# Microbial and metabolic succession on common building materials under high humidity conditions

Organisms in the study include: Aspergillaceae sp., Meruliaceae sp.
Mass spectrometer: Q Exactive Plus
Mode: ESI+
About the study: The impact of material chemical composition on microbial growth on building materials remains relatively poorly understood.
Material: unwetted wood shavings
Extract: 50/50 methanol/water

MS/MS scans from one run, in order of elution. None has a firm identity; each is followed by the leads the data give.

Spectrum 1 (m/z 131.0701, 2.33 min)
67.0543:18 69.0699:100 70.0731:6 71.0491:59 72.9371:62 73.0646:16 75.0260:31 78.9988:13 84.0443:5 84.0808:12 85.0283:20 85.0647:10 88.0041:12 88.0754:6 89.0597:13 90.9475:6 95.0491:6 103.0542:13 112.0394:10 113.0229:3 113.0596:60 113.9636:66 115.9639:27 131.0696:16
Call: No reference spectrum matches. Formula: undetermined. Neutral losses: H2O to 113.0596, C2H6O to 85.0283, C2H4O2 to 71.0491, CH2O2 + H2O to 67.0543. Low-mass fragments fit 113.0596 C6H9O2+, 89.0597 C4H9O2+, 85.0647 C5H9O+, 85.0283 C4H5O2+, 84.0443 C4H6NO+, 73.0646 C4H9O+, 71.0491 C4H7O+, 69.0699 C5H9+, 67.0543 C5H7+.

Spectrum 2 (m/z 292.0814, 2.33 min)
111.0441:1[C6H7O2+] 112.0391:15[C5H6NO2+] 123.0436:6[C7H7O2+] 135.0434:5[C8H7O2+] 137.0600:1[C8H9O2+] 139.0386:7[C7H7O3+] 147.0438:5[C9H7O2+] 157.0834:13 163.0385:2[C9H7O3+] 176.0703:3[C10H10NO2+] 181.0494:2[C9H9O4+] 188.0699:2[C11H10NO2+] 190.0494:2[C10H8NO3+] 215.0581:2[C12H9NO3+•] 230.0789:2 234.0766:2[C12H12NO4+] 246.0750:6[C13H12NO4+] 246.1128:2 247.0790:1 264.0852:1[C13H14NO5+] 274.0713:6[C14H12NO5+] 289.6794:1 292.0808:100[precursor]
Call: C14H14NO6+; most likely C14H13NO6 as [M+H]+. No structure assigned.

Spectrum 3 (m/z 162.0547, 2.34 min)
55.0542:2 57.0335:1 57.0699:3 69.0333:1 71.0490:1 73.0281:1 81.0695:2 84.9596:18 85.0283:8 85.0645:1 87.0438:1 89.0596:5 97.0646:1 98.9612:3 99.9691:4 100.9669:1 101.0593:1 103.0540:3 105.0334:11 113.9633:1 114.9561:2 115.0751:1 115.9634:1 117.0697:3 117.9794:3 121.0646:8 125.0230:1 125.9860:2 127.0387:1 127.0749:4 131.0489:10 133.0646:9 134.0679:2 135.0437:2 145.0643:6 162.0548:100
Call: Best ion formula, uncertain: C9H8NO2+. The call may need more than this one scan.

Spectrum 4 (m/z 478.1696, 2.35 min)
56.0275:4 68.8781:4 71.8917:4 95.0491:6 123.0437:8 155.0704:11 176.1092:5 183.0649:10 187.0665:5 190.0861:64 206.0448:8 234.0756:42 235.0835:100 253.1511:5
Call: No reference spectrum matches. Tentative formulas, best first: C23H28NO10+ (79% of fragment height). Under C23H28NO10+: fragments: 234.0756 C12H12NO4+, 206.0448 C10H8NO4+, 190.0861 C11H12NO2+, 183.0649 C9H11O4+, 155.0704 C8H11O3+, 123.0437 C7H7O2+, 95.0491 C6H7O+.

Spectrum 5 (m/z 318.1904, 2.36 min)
95.0490:10[C6H7O+] 100.9685:10 109.0649:21[C7H9O+] 113.0597:22[C6H9O2+] 123.0438:89[C7H7O2+] 128.9631:12 142.9789:13 145.1007:21[C11H13+] 147.0439:45[C9H7O2+] 147.0799:29[C10H11O+] 155.1062:12[C9H15O2+] 158.9738:84 159.1170:27[C12H15+] 161.0958:63[C11H13O+] 162.0549:25[C9H8NO2+] 167.0702:10[C9H11O3+] 175.1119:11[C12H15O+] 187.1117:10[C13H15O+] 189.0908:24[C12H13O2+] 201.1266:37[C14H17O+] 205.1222:11[C13H17O2+] 207.1015:100[C12H15O3+] 211.1123:20 219.1384:23[C14H19O2+] 221.1532:32[C14H21O2+] 229.1219:65[C15H17O2+] 232.9736:54 235.1324:44[C14H19O3+] 239.0699:27 247.1327:50[C15H19O3+] 253.1433:29[C14H21O4+] 255.0654:40 257.0802:93 265.1437:24[C15H21O4+] 272.0905:80 283.0598:32
Call: Best ion formula, uncertain: C15H28NO6+.

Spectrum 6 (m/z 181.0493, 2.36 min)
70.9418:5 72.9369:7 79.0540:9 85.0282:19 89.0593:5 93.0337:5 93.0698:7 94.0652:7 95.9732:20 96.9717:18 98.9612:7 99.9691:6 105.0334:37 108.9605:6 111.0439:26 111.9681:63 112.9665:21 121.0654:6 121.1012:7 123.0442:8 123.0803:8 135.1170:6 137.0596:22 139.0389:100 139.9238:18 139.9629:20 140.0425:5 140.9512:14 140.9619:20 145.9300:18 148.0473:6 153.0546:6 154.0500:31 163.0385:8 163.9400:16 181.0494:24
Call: C9H9O4+; most likely C9H8O4 as [M+H]+. No structure assigned.

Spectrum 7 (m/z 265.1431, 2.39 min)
60.9396:7 83.0487:6[C5H7O+] 109.0645:10[C7H9O+] 112.0388:9 113.0595:7[C6H9O2+] 119.0860:8[C9H11+] 123.0441:15[C7H7O2+] 145.1015:10[C11H13+] 147.0801:13[C10H11O+] 159.1171:14[C12H15+] 161.0959:38[C11H13O+] 175.0748:8[C11H11O2+] 176.0707:16 177.0770:8 177.0902:55[C11H13O2+] 187.1112:9[C13H15O+] 189.0904:13[C12H13O2+] 191.0533:8 197.9828:7 201.1271:36[C14H17O+] 207.1017:35[C12H15O3+] 211.1114:7[C15H15O+] 217.1226:9[C14H17O2+] 218.0454:13 220.0603:100 222.0753:7 236.0553:29 238.0711:17 246.0744:9 247.1327:12[C15H19O3+] 248.0554:71
Call: C15H21O4+; most likely C15H20O4 as [M+H]+. No structure assigned.

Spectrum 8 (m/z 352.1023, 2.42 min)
58.9816:3 161.0038:5 208.0603:7[C10H10NO4+] 216.9338:4 241.1426:4 288.0879:5 304.7313:5 306.0971:23[C15H16NO6+] 316.0822:6[C16H14NO6+] 324.1083:8[C15H18NO7+] 334.0913:26[C16H16NO7+] 352.1016:100[precursor]
Call: Best ion formula, uncertain: C16H18NO8+.

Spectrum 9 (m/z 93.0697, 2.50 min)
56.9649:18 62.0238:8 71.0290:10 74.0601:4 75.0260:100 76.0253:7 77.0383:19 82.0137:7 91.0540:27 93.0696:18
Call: Composition C7H9+; not identified further. Some main peaks are unassigned, so the spectrum may be mixed.

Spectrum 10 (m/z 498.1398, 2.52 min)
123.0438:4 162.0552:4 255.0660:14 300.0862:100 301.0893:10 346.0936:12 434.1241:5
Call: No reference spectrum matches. Tentative formulas, best first: C26H28NO5S2+ (86% of fragment height).

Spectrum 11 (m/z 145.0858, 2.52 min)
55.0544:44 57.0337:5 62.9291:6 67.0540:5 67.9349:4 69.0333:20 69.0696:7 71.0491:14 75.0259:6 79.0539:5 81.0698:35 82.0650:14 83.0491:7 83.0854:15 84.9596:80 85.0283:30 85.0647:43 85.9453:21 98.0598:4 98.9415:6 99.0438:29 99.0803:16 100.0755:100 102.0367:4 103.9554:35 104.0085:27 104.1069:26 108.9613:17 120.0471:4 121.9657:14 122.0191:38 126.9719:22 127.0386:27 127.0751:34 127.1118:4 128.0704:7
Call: C7H13O3+; most likely C7H12O3 as [M+H]+. No structure assigned. Some main peaks are unassigned, so the spectrum may be mixed.

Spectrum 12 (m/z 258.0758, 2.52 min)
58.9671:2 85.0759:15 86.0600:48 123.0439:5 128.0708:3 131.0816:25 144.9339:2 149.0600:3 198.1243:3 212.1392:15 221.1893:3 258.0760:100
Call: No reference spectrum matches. Formula: undetermined. Low-mass fragments fit 131.0816 C5H11N2O2+, 128.0708 C6H10NO2+, 123.0439 C7H7O2+, 86.0600 C4H8NO+, 85.0759 C4H9N2+.

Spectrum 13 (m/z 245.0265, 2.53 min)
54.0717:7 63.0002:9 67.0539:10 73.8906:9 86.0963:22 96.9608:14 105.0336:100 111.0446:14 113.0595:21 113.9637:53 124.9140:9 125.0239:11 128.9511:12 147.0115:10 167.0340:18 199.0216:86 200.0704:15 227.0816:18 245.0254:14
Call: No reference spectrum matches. Formula: undetermined. Neutral losses: CH2O2 to 199.0216.

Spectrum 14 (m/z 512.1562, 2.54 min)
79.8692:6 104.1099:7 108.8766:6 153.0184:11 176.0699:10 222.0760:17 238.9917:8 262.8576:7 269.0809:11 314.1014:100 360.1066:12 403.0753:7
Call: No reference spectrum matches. Tentative formulas, best first: C26H26NO10+ (70% of fragment height).

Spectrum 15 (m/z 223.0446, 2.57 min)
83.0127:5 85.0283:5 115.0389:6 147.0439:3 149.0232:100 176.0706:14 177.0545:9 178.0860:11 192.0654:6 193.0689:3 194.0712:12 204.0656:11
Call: C7H11O8+; most likely C7H10O8 as [M+H]+. No structure assigned. Some main peaks are unassigned, so the spectrum may be mixed.

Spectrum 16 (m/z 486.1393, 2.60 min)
123.0439:22[C7H7O2+] 163.0385:4 225.0541:4 243.0650:78[C14H11O4+] 244.0686:4 252.0654:5[C15H10NO3+] 270.0757:100[C15H12NO4+] 271.0829:6 283.0596:12[C16H11O5+] 288.0863:18[C15H14NO5+] 300.0871:4 334.0913:96[C16H16NO7+] 335.0945:6 346.0916:3 405.0969:9[C23H17O7+]
Call: C24H24NO10+; most likely C24H23NO10 as [M+H]+. No structure assigned.
